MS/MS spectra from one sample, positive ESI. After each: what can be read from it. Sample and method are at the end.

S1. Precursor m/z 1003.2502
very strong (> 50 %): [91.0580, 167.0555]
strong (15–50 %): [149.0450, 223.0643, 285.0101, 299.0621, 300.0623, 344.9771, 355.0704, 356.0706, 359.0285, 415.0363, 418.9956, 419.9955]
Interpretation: Reads as siloxane background ion. (p = 0.95). It comes off at 728 s.

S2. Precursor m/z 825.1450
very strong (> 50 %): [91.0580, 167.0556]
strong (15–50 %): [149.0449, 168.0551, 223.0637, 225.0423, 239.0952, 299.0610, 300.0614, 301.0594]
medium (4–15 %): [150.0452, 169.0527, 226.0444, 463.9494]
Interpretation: Fragments with one fitting formula: 149.0449 C5H9O5+. It comes off at 761 s.

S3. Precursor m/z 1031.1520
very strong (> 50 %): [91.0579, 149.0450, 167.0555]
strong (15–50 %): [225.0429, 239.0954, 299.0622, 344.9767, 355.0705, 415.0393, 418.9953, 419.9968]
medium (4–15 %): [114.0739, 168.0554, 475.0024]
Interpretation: Fragments with one fitting formula: 168.0554 C10H6N3+, 149.0450 C5H9O5+. It comes off at 771 s.

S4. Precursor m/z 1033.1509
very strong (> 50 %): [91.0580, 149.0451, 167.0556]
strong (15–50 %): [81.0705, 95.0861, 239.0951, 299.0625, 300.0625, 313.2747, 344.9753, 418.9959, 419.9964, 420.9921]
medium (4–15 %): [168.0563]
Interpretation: Fragments with one fitting formula: 149.0451 C5H9O5+, 95.0861 C7H11+, 81.0705 C6H9+. It comes off at 772 s.

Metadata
Source given for the study: environmental samples
Mass spectrometer: Q Exactive
Preparation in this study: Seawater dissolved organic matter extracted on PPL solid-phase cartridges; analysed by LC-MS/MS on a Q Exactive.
Run details: extract: PPL solid phase extraction; setting: coastal survey (SMART); material: seawater dissolved organic matter (PPL extract)
Study: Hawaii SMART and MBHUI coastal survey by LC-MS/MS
